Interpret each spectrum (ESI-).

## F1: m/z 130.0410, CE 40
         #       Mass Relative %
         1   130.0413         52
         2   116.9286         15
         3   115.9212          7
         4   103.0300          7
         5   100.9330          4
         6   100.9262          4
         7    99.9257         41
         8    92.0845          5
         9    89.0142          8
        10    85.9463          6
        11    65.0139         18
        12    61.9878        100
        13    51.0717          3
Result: Best ion formula, uncertain: C7H4N3-. Much of the strong signal is not assigned to this ion. The spectrum may be mixed. RT 15.0 min.

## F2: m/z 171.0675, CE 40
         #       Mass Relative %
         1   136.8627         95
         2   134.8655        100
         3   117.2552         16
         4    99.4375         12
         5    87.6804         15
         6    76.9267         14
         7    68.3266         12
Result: Likely inorganic or metal-containing ion. A better scan would help confirm this. Confidence 0.78. RT 15.0 min.

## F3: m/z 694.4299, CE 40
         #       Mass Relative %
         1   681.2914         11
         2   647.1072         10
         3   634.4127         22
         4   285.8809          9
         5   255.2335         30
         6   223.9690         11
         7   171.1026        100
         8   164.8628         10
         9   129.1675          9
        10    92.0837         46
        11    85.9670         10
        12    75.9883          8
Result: A weak lead: PC 25:1;O, C33H64NO9P, [M+HCOO]-. A better scan would help confirm this. Confidence 0.54. RT 15.1 min.
Annotated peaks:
255.2335: C16H31O2-
171.1026: C9H15O3-

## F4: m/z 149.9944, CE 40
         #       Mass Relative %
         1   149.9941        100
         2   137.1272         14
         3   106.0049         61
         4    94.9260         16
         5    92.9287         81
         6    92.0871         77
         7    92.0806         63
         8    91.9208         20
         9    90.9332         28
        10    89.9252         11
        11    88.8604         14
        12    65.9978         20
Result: Likely inorganic or metal-containing ion. A better scan would help confirm this. Confidence 0.78. RT 15.2 min.

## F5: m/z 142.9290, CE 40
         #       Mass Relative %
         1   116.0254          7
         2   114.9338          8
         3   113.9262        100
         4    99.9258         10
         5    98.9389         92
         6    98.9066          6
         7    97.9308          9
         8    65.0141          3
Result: Likely inorganic or metal-containing ion. Confidence 0.80. RT 15.2 min.

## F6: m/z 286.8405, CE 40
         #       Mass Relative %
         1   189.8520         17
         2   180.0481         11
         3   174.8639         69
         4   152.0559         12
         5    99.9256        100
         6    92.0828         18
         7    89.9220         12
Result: Likely inorganic or metal-containing ion. Confidence 0.80. RT 15.2 min.

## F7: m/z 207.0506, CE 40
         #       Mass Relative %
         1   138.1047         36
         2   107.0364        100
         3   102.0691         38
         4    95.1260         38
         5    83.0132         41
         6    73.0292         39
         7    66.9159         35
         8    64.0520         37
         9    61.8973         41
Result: The ion is C7H11O7-. A better scan would help confirm this. RT 15.2 min.

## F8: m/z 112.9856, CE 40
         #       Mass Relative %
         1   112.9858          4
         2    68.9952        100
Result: [M-H]- of C2HF3O2, probably Trifluoroacetic acid, O=C(O)C(F)(F)F. Class: Carboxylic acids and derivatives. A better scan would help confirm this. Confidence 0.77. RT 15.2 min.
Structure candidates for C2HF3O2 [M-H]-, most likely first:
Trifluoroacetic acid, O=C(O)C(F)(F)F: 0.77
other: 0.23
Annotated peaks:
112.9858: C2F3O2- (precursor)
68.9952: CF3- (loss of CO2)

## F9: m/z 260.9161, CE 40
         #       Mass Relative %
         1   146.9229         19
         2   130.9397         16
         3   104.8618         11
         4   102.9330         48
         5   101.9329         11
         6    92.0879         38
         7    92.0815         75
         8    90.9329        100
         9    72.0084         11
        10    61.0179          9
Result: Likely inorganic or metal-containing ion. Confidence 0.80. RT 15.2 min.

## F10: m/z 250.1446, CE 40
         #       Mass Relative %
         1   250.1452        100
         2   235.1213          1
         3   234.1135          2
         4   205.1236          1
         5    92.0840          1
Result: Likely 2,6-Di-tert-butyl-4-nitrophenol, CC(C)(C)c1cc([N+](=O)[O-])cc(C(C)(C)C)c1O or a close isomer (C14H21NO3, [M-H]-). Confidence 0.74. RT 15.2 min.
Structure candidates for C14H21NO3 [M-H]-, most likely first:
2,6-Di-tert-butyl-4-nitrophenol, CC(C)(C)c1cc([N+](=O)[O-])cc(C(C)(C)C)c1O: 0.50
2,4-di-tert-butyl-6-nitrophenol, CC(C)(C)c1cc([N+](=O)[O-])c(O)c(C(C)(C)C)c1: 0.06
other: 0.44
Annotated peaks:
250.1452: C14H20NO3- (precursor)
235.1213: C13H17NO3-•
234.1135: C13H16NO3- (loss of CH4)
205.1236: C13H17O2- (loss of CH3NO)

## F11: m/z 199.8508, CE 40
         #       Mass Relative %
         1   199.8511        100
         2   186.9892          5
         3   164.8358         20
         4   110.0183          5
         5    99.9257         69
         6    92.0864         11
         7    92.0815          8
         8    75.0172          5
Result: Likely inorganic or metal-containing ion. Confidence 0.80. RT 15.3 min.

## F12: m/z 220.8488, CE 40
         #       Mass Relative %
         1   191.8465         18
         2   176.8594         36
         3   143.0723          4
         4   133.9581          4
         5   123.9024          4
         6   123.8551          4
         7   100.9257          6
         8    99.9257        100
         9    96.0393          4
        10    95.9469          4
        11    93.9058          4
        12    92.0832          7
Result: Likely inorganic or metal-containing ion. Confidence 0.80. RT 15.3 min.

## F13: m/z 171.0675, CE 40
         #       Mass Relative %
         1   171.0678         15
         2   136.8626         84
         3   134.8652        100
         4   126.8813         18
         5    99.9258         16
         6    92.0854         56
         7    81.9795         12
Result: Likely inorganic or metal-containing ion. Confidence 0.80. RT 15.3 min.

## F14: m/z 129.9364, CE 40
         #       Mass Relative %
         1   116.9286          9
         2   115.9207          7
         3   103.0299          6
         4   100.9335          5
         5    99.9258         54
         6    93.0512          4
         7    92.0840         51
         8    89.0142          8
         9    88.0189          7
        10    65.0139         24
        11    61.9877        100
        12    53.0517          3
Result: Likely inorganic or metal-containing ion. Confidence 0.80. The spectrum may be mixed. RT 15.3 min.

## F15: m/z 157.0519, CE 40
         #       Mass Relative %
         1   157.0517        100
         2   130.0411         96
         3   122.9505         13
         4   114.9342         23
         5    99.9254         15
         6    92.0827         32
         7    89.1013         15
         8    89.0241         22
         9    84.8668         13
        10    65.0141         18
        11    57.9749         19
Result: Best ion formula, uncertain: C8H5N4-. A better scan would help confirm this. RT 15.3 min.

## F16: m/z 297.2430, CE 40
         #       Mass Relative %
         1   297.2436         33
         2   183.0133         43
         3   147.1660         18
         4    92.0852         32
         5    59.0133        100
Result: Best ion formula, uncertain: C18H33O3-. May be an in-source fragment. Confidence 0.89. RT 15.3 min.
Annotated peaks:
297.2436: C18H33O3- (precursor)
59.0133: C2H3O2-

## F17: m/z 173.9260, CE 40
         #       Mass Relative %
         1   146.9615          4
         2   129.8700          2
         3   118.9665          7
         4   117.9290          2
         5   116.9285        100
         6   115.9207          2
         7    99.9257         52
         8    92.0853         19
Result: Likely inorganic or metal-containing ion. Confidence 0.80. RT 15.3 min.

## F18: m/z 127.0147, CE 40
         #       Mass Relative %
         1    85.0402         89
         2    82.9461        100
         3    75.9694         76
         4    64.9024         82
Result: Likely inorganic or metal-containing ion. Confidence 0.65. RT 15.3 min.

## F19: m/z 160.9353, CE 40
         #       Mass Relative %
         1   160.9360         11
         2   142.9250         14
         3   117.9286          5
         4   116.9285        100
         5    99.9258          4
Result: Likely inorganic or metal-containing ion. Confidence 0.80. RT 15.4 min.

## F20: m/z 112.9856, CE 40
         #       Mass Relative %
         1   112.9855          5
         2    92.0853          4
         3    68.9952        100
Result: [M-H]- of C2HF3O2, probably Trifluoroacetic acid, O=C(O)C(F)(F)F. Class: Carboxylic acids and derivatives. A better scan would help confirm this. Confidence 0.77. RT 15.4 min.
Structure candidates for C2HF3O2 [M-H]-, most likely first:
Trifluoroacetic acid, O=C(O)C(F)(F)F: 0.77
other: 0.23
Annotated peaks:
112.9855: C2F3O2- (precursor)
68.9952: CF3- (loss of CO2)

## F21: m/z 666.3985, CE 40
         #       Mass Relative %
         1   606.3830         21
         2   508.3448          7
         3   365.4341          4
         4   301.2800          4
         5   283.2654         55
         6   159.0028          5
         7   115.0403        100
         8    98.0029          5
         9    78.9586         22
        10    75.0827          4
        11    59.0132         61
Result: A weak lead: PC 23:1;O, C31H60NO9P, [M+HCOO]-. Confidence 0.50. RT 15.4 min.
Annotated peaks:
283.2654: C18H35O2-
115.0403: C5H7O3-
78.9586: O3P-
59.0132: C2H3O2-

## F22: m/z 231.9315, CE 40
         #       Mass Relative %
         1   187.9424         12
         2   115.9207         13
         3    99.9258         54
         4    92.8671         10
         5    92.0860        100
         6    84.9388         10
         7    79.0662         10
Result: Likely inorganic or metal-containing ion. A better scan would help confirm this. Confidence 0.78. RT 15.4 min.

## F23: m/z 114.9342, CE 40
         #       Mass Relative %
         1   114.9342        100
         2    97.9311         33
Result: Likely inorganic or metal-containing ion. A better scan would help confirm this. Confidence 0.78. RT 15.5 min.

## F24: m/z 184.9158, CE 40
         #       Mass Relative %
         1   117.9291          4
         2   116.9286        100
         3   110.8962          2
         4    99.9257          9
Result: Likely inorganic or metal-containing ion. Confidence 0.80. RT 15.5 min.

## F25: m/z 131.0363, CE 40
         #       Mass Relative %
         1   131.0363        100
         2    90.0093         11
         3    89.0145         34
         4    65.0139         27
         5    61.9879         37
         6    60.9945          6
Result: The ion is C6H3N4-. Class: Organonitrogen compounds. Confidence 1.00. RT 15.5 min.
Annotated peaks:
131.0363: C6H3N4- (precursor)
90.0093: C4N3- (loss of C2H3N)
65.0139: C3HN2- (loss of C3H2N2)

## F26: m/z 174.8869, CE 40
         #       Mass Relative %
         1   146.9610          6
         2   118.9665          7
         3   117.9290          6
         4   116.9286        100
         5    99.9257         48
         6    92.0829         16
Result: Likely inorganic or metal-containing ion. Confidence 0.80. The spectrum may be mixed. RT 15.5 min.

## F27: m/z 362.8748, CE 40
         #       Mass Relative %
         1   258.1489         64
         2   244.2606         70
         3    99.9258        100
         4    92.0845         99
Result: Likely inorganic or metal-containing ion. A better scan would help confirm this. Confidence 0.78. RT 15.6 min.

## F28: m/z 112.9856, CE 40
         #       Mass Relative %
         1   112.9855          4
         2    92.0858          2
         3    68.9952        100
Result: C2F3O2-; most likely C2HF3O2 as [M-H]-. No structure assigned. Confidence 0.78. RT 15.6 min.
Structure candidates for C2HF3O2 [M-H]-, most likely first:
Trifluoroacetic acid, O=C(O)C(F)(F)F: 0.31
2,2-difluoro-2-hydroxyacetyl fluoride, O=C(F)C(O)(F)F: 0.06
other: 0.63
Annotated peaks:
112.9855: C2F3O2- (precursor)
68.9952: CF3- (loss of CO2)

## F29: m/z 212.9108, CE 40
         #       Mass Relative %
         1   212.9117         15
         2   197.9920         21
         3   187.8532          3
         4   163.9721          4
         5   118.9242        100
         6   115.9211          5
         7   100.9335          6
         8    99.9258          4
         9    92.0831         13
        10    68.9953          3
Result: Likely inorganic or metal-containing ion. A better scan would help confirm this. Confidence 0.78. RT 15.6 min.

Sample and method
Source: Canis lupus familiaris
Instrument: Thermo Q Exactive Orbitrap
Preparation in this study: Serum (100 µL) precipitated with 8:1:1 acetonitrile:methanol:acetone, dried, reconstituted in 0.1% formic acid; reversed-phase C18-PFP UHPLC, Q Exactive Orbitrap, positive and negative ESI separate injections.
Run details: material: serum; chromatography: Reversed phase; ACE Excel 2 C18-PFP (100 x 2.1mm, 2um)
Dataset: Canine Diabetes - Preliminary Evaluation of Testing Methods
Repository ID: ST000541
